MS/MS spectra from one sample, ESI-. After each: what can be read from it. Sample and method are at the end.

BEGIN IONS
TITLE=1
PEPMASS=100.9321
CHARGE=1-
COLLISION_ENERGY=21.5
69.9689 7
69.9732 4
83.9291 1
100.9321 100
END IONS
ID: Likely inorganic or metal-containing ion. A better scan would help confirm this. Elutes at 21.9 min.

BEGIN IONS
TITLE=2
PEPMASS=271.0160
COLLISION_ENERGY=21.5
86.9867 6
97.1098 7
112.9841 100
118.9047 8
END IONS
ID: Likely inorganic or metal-containing ion. Elutes at 21.9 min.

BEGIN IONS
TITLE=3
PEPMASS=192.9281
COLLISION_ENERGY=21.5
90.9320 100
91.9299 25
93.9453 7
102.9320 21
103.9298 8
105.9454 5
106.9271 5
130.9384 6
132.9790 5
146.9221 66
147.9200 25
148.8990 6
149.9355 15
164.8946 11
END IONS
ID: Likely inorganic or metal-containing ion. Elutes at 21.9 min.

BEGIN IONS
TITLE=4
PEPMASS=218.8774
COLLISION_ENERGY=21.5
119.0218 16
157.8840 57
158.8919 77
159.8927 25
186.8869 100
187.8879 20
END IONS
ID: Likely inorganic or metal-containing ion. Elutes at 21.9 min.

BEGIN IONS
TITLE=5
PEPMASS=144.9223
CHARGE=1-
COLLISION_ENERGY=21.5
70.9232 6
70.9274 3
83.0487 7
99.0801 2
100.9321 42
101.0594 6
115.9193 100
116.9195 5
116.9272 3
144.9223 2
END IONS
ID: Likely inorganic or metal-containing ion. Elutes at 21.9 min.

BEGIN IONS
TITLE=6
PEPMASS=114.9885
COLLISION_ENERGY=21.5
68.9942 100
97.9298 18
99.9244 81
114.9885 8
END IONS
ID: Likely inorganic or metal-containing ion. A better scan would help confirm this. The spectrum may be mixed. Elutes at 21.9 min.

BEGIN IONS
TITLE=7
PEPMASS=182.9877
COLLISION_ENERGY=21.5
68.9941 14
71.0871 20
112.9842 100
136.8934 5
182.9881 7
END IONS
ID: Likely inorganic or metal-containing ion. Elutes at 21.9 min.

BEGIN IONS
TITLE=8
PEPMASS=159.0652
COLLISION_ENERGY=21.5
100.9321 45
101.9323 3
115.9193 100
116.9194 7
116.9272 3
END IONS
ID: Likely inorganic or metal-containing ion. The spectrum may be mixed. Elutes at 21.9 min.

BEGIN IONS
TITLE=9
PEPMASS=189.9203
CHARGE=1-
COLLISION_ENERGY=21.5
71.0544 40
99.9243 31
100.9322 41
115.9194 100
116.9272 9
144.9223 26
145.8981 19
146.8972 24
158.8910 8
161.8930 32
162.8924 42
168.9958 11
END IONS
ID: Likely inorganic or metal-containing ion. Elutes at 21.9 min.

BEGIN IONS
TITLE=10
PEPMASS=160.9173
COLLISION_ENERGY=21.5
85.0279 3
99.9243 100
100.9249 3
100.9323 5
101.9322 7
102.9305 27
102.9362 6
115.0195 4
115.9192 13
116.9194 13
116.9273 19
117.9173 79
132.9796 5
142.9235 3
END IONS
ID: Likely inorganic or metal-containing ion. The spectrum may be mixed. Elutes at 21.9 min.

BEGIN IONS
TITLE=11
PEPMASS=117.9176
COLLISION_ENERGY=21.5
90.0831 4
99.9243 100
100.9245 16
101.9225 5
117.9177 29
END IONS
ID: Likely inorganic or metal-containing ion. A better scan would help confirm this. The spectrum may be mixed. Elutes at 21.9 min.

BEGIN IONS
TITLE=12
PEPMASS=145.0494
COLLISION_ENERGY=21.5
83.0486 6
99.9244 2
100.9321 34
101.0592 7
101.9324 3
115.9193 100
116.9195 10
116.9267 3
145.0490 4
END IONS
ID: Likely inorganic or metal-containing ion. The spectrum may be mixed. Elutes at 21.9 min.

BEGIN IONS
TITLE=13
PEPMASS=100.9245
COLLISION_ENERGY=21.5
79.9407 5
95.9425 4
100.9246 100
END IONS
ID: Likely inorganic or metal-containing ion. A better scan would help confirm this. The spectrum may be mixed. Elutes at 21.9 min.

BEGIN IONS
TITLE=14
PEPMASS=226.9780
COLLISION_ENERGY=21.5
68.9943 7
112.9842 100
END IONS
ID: Likely inorganic or metal-containing ion. A better scan would help confirm this. Elutes at 21.9 min.

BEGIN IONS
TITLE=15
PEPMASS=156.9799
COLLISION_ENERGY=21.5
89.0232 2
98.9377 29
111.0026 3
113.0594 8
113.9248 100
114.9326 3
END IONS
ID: Likely inorganic or metal-containing ion. Elutes at 21.9 min.

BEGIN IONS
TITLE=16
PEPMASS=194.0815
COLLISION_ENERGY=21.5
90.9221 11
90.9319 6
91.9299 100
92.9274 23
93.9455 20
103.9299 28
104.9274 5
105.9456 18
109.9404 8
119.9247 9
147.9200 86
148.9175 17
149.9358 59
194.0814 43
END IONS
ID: Likely inorganic or metal-containing ion. The spectrum may be mixed. Elutes at 21.9 min.

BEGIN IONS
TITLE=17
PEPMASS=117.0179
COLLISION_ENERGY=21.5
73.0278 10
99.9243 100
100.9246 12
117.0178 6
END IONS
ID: Likely inorganic or metal-containing ion. The spectrum may be mixed. Elutes at 21.9 min.

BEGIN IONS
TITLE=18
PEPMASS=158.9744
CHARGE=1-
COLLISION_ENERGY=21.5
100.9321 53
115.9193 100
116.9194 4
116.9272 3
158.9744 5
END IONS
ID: Likely inorganic or metal-containing ion. Elutes at 22.0 min.

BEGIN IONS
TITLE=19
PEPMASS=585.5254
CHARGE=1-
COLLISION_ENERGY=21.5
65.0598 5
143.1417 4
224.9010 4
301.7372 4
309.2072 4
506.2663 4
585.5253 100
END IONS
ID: Ion formula probably C39H69O3-. A better scan would help confirm this. Elutes at 22.0 min.

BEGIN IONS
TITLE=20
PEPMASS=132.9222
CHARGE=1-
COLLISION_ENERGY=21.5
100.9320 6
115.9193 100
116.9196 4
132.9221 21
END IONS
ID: Likely inorganic or metal-containing ion. A better scan would help confirm this. Elutes at 22.0 min.

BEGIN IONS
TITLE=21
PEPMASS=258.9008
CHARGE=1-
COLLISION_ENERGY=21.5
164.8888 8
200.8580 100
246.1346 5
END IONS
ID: Likely inorganic or metal-containing ion. A better scan would help confirm this. Elutes at 22.0 min.

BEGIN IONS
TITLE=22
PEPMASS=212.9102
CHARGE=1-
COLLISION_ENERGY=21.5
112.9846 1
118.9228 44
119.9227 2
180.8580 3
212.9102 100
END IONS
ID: Likely inorganic or metal-containing ion. Elutes at 22.0 min.

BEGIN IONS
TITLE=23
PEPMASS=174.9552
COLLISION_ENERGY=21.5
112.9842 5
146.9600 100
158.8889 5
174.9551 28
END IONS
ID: Ion formula probably C4ClN2O4-. Elutes at 22.0 min.
Peaks:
- 146.9600 = C3ClN2O3-
- 174.9551 = precursor
Structure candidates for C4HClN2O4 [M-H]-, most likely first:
- 0.13 1-chloro-1,3-diazinane-2,4,5,6-tetrone, O=C1NC(=O)N(Cl)C(=O)C1=O
- 0.03 O=C1NC(=O)C(=O)N(Cl)C1=O (in silico)
- 0.84 none of these

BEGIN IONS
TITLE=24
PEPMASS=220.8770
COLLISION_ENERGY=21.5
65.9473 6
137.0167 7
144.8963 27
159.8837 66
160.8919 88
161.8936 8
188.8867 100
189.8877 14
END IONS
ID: Likely inorganic or metal-containing ion. Elutes at 22.0 min.

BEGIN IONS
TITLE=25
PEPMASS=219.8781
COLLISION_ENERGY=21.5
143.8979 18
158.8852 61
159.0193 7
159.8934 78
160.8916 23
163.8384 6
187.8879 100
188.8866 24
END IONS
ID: Likely inorganic or metal-containing ion. Elutes at 22.0 min.

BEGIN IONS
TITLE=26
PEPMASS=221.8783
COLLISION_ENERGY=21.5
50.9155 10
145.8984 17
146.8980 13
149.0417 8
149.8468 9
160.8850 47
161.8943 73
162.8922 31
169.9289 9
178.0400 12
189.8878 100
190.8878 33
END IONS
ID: Likely inorganic or metal-containing ion. Elutes at 22.0 min.

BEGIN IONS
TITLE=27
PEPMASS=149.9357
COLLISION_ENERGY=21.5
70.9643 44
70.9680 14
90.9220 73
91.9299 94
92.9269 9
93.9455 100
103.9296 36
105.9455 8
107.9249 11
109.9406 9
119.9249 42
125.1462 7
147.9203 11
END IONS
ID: Likely inorganic or metal-containing ion. Elutes at 22.0 min.

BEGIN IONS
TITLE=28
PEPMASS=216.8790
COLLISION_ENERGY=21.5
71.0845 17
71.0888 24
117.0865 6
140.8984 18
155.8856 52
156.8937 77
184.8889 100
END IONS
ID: Likely inorganic or metal-containing ion. Elutes at 22.0 min.

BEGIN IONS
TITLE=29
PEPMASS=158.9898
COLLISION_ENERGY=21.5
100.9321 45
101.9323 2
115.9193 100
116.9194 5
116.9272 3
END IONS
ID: Likely inorganic or metal-containing ion. The spectrum may be mixed. Elutes at 22.0 min.

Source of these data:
Source: Solanum lycopersicum
Acquired on: Thermo Q Exactive Plus Orbitrap
Extract: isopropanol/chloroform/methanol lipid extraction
Material: roots
Strain: Moneymaker
Treatment: control (no waterlogging)
Method: C30 reversed phase, negative mode
Sample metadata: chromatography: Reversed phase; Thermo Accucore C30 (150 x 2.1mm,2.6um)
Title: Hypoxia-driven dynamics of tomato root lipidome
